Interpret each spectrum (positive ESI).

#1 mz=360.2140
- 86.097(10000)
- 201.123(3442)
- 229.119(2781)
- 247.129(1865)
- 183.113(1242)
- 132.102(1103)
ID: [M+H]+ of C16H29N3O6; a weak lead is Leu-Asp-Ile, CCC(C)C(NC(=O)C(CC(=O)O)NC(=O)C(N)CC(C)C)C(=O)O or something close to it. RT 138 s.
Peaks:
- 86.097 C5H12N+
- 132.102 C6H14NO2+
- 183.113 C9H15N2O2+
- 201.123 C9H17N2O3+
- 229.119 C10H17N2O4+
- 247.129 C10H19N2O5+
Possible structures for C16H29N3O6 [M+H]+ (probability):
- Ile-Asp-Ile, CCC(C)C(N)C(=O)NC(CC(=O)O)C(=O)NC(C(=O)O)C(C)CC: 13%
- Leu-Asp-Ile, CCC(C)C(NC(=O)C(CC(=O)O)NC(=O)C(N)CC(C)C)C(=O)O: 8%
- Ile-Asp-Leu, CCC(C)C(N)C(=O)NC(CC(=O)O)C(=O)NC(CC(C)C)C(=O)O: 6%
- Leu-Asp-Leu, CC(C)CC(N)C(=O)NC(CC(=O)O)C(=O)NC(CC(C)C)C(=O)O: 6%
- other: 67%

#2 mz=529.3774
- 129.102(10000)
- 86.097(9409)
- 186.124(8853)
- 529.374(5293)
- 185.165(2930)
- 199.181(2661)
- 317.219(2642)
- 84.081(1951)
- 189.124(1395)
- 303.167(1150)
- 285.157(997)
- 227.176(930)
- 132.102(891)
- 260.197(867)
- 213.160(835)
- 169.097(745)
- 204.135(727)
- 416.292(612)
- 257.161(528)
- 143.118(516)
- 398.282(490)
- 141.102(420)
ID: Fragments with one fitting formula: 143.118 C7H15N2O+, 132.102 C6H14NO2+, 129.102 C6H13N2O+, 86.097 C5H12N+, 84.081 C5H10N+. Possible markers: 86.097 (leucine or isoleucine immonium), 84.081 (lysine or pipecolate immonium). RT 148 s.

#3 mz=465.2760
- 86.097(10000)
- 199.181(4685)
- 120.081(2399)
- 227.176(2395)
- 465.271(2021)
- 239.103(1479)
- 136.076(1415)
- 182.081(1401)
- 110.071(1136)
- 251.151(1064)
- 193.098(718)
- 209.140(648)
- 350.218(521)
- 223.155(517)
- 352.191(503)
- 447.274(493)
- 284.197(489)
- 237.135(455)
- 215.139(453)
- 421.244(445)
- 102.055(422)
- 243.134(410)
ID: Fragments with one fitting formula: 136.076 C8H10NO+, 120.081 C8H10N+, 110.071 C5H8N3+, 86.097 C5H12N+. Possible markers: 120.081 (phenylalanine immonium), 86.097 (leucine or isoleucine immonium). RT 150 s.

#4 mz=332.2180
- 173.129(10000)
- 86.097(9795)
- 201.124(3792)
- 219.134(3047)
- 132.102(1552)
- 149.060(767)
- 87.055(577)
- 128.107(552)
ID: [M+H]+ of C15H29N3O5; a weak lead is Leu-Ser-Ile, CCC(C)C(NC(=O)C(CO)NC(=O)C(N)CC(C)C)C(=O)O or something close to it. RT 140 s.
Peaks:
- 86.097 C5H12N+
- 87.055 C3H7N2O+
- 128.107 C7H14NO+
- 132.102 C6H14NO2+
- 149.060 C9H9O2+
- 173.129 C8H17N2O2+
- 201.124 C9H17N2O3+
- 219.134 C9H19N2O4+
Possible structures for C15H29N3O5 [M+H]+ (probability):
- Ile-Ser-Ile, CCC(C)C(N)C(=O)NC(CO)C(=O)NC(C(=O)O)C(C)CC: 11%
- Leu-Ser-Leu, CC(C)CC(N)C(=O)NC(CO)C(=O)NC(CC(C)C)C(=O)O: 6%
- Ile-Ser-Leu, CCC(C)C(N)C(=O)NC(CO)C(=O)NC(CC(C)C)C(=O)O: 4%
- Leu-Ser-Ile, CCC(C)C(NC(=O)C(CO)NC(=O)C(N)CC(C)C)C(=O)O: 4%
- other: 75%

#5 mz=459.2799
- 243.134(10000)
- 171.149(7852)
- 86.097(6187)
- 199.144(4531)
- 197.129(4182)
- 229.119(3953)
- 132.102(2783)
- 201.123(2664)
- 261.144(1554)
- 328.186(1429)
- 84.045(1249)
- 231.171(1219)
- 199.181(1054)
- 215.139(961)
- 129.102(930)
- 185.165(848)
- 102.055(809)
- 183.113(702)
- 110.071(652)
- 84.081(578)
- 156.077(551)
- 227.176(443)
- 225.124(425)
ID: C21H39N4O7+; most likely C21H38N4O7 as [M+H]+. No structure assigned. This scan alone may not settle the call. RT 142 s.
Peaks:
- 84.045 C4H6NO+
- 84.081 C5H10N+
- 86.097 C5H12N+
- 102.055 C4H8NO2+
- 110.071 C5H8N3+
- 129.102 C6H13N2O+
- 132.102 C6H14NO2+
- 156.077 C6H10N3O2+
- 171.149 C9H19N2O+
- 183.113 C9H15N2O2+
- 185.165 C10H21N2O+
- 197.129 C10H17N2O2+
- 199.144 C10H19N2O2+
- 199.181 C11H23N2O+
- 201.123 C9H17N2O3+
- 215.139 C10H19N2O3+
- 225.124 C11H17N2O3+
- 227.176 C12H23N2O2+
- 229.119 C10H17N2O4+
- 231.171 C11H23N2O3+
- 243.134 C11H19N2O4+
- 261.144 C11H21N2O5+
- 328.186 C15H26N3O5+

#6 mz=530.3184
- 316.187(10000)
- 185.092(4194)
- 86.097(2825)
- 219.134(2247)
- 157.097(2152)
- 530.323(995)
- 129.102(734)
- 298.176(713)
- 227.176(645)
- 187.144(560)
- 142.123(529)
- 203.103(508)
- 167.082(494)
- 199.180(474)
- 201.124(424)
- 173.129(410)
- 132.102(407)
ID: [M+H]+ of C24H43N5O8; a weak lead is CCC(C)C(N)C(=O)NC(C(=O)N1CCCC1C(=O)NC(CO)C(=O)NC(CC(C)C)C(=O)O)C(C)O or something close to it. Class: Polypeptides. RT 142 s.
Peaks:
- 86.097 C5H12N+
- 129.102 C6H13N2O+
- 132.102 C6H14NO2+
- 142.123 C8H16NO+
- 157.097 C7H13N2O2+
- 167.082 C8H11N2O2+
- 173.129 C8H17N2O2+
- 185.092 C8H13N2O3+
- 187.144 C9H19N2O2+
- 199.180 C11H23N2O+
- 201.124 C9H17N2O3+
- 203.103 C8H15N2O4+
- 219.134 C9H19N2O4+
- 227.176 C12H23N2O2+
- 298.176 C14H24N3O4+
- 316.187 C14H26N3O5+
- 530.323 C24H44N5O8+ precursor

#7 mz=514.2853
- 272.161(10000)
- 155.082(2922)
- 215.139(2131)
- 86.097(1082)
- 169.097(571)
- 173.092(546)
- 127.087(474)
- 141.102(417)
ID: C23H40N5O8+; most likely C23H39N5O8 as [M+H]+. No structure assigned. This scan alone may not settle the call. RT 140 s.
Peaks:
- 86.097 C5H12N+
- 127.087 C6H11N2O+
- 141.102 C7H13N2O+
- 155.082 C7H11N2O2+
- 169.097 C8H13N2O2+
- 173.092 C7H13N2O3+
- 215.139 C10H19N2O3+
- 272.161 C12H22N3O4+

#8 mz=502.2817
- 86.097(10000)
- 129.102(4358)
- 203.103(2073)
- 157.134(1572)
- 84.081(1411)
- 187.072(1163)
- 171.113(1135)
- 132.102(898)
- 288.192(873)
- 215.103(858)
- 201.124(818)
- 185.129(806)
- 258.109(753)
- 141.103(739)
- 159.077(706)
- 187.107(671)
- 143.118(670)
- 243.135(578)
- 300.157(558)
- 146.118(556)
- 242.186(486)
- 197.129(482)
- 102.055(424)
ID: Fragments with one fitting formula: 171.113 C8H15N2O2+, 159.077 C6H11N2O3+, 157.134 C8H17N2O+, 141.103 C7H13N2O+, 129.102 C6H13N2O+, 86.097 C5H12N+, 84.081 C5H10N+. Possible markers: 86.097 (leucine or isoleucine immonium). RT 144 s.

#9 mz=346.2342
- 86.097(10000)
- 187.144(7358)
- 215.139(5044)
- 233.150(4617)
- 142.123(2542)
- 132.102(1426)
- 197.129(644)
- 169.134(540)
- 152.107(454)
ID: [M+H]+ of C16H31N3O5; a weak lead is Thr-Leu-Ile, CCC(C)C(NC(=O)C(CC(C)C)NC(=O)C(N)C(C)O)C(=O)O or something close to it. RT 141 s.
Peaks:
- 86.097 C5H12N+
- 132.102 C6H14NO2+
- 142.123 C8H16NO+
- 152.107 C9H14NO+
- 169.134 C9H17N2O+
- 187.144 C9H19N2O2+
- 197.129 C10H17N2O2+
- 215.139 C10H19N2O3+
- 233.150 C10H21N2O4+
Possible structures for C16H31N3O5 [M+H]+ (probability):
- Thr-Ile-Ile, CCC(C)C(NC(=O)C(NC(=O)C(N)C(C)O)C(C)CC)C(=O)O: 13%
- Thr-Ile-Leu, CCC(C)C(NC(=O)C(N)C(C)O)C(=O)NC(CC(C)C)C(=O)O: 7%
- Thr-Leu-Ile, CCC(C)C(NC(=O)C(CC(C)C)NC(=O)C(N)C(C)O)C(=O)O: 5%
- other: 75%

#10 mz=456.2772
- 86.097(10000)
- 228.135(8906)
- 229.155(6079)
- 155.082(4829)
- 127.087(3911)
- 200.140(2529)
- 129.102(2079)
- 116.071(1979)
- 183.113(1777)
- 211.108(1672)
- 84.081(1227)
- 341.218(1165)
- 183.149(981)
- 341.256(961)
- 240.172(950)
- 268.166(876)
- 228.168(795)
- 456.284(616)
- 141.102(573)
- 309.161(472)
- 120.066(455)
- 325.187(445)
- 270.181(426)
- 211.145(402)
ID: Fragments with one fitting formula: 155.082 C7H11N2O2+, 129.102 C6H13N2O+, 127.087 C6H11N2O+, 116.071 C5H10NO2+, 86.097 C5H12N+, 84.081 C5H10N+. Possible markers: 86.097 (leucine or isoleucine immonium). RT 150 s.

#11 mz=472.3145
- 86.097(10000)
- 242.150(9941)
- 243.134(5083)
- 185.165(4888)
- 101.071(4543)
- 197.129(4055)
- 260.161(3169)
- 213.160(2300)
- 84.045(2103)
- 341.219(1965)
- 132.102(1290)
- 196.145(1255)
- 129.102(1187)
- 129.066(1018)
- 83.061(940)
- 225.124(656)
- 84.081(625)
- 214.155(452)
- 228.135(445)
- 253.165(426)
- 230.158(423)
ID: Fragments with one fitting formula: 129.066 C5H9N2O2+, 101.071 C4H9N2O+, 86.097 C5H12N+, 84.081 C5H10N+, 84.045 C4H6NO+, 83.061 C4H7N2+. Possible markers: 86.097 (leucine or isoleucine immonium), 84.045 (glutamate or glutamine fragment). RT 151 s.

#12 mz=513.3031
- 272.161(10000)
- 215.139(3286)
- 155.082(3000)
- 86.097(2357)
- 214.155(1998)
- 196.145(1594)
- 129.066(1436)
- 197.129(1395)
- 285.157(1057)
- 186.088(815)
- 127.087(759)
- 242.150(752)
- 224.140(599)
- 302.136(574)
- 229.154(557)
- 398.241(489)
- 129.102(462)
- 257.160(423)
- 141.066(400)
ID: C23H41N6O7+; most likely C23H40N6O7 as [M+H]+. No structure assigned. Class: Polypeptides. RT 136 s.
Peaks:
- 86.097 C5H12N+
- 127.087 C6H11N2O+
- 129.066 C5H9N2O2+
- 129.102 C6H13N2O+
- 141.066 C6H9N2O2+
- 155.082 C7H11N2O2+
- 186.088 C7H12N3O3+
- 196.145 C10H18N3O+
- 197.129 C10H17N2O2+
- 214.155 C10H20N3O2+
- 215.139 C10H19N2O3+
- 224.140 C11H18N3O2+
- 229.154 C11H21N2O3+
- 242.150 C11H20N3O3+
- 257.160 C11H21N4O3+
- 272.161 C12H22N3O4+
- 285.157 C12H21N4O4+
- 302.136 C12H20N3O6+
- 398.241 C18H32N5O5+

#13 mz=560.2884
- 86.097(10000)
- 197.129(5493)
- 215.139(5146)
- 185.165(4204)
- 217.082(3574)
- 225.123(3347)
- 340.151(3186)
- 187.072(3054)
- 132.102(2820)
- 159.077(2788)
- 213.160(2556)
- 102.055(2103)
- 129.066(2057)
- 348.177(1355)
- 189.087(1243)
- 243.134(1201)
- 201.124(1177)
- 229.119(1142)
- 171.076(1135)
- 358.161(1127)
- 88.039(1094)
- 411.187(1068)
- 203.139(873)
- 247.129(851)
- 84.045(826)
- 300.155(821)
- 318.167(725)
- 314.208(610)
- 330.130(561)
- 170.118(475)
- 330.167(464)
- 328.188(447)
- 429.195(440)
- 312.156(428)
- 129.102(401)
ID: Fragments with one fitting formula: 171.076 C7H11N2O3+, 159.077 C6H11N2O3+, 132.102 C6H14NO2+, 129.066 C5H9N2O2+, 102.055 C4H8NO2+, 88.039 C3H6NO2+, 86.097 C5H12N+, 84.045 C4H6NO+. Possible markers: 86.097 (leucine or isoleucine immonium). RT 142 s.

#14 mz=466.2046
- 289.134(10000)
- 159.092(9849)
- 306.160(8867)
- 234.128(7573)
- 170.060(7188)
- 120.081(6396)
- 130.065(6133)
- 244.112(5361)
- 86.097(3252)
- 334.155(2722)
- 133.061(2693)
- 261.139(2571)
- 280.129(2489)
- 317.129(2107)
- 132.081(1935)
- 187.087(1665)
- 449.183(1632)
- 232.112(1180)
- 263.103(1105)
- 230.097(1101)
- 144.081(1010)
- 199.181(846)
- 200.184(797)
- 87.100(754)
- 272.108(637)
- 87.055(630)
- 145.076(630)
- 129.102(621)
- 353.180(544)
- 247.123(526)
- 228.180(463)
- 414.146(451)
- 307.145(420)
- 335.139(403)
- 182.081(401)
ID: Fragments with one fitting formula: 159.092 C10H11N2+, 145.076 C9H9N2+, 144.081 C10H10N+, 132.081 C9H10N+, 130.065 C9H8N+, 129.102 C6H13N2O+, 120.081 C8H10N+, 87.055 C3H7N2O+, 86.097 C5H12N+. Possible markers: 159.092 (tryptophan immonium), 130.065 (indole methylene), 120.081 (phenylalanine immonium). RT 148 s.

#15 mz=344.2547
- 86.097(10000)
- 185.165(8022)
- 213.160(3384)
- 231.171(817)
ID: [M+H]+ of C17H33N3O4; a weak lead is Val-Leu-Ile, CCC(C)C(NC(=O)C(CC(C)C)NC(=O)C(N)C(C)C)C(=O)O or something close to it. RT 150 s.
Peaks:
- 86.097 C5H12N+
- 185.165 C10H21N2O+
- 213.160 C11H21N2O2+
- 231.171 C11H23N2O3+

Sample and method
Species: Bacillus subtilis
Acquired on: Q Exactive
Project: Bacillus-Fungus interaction IV
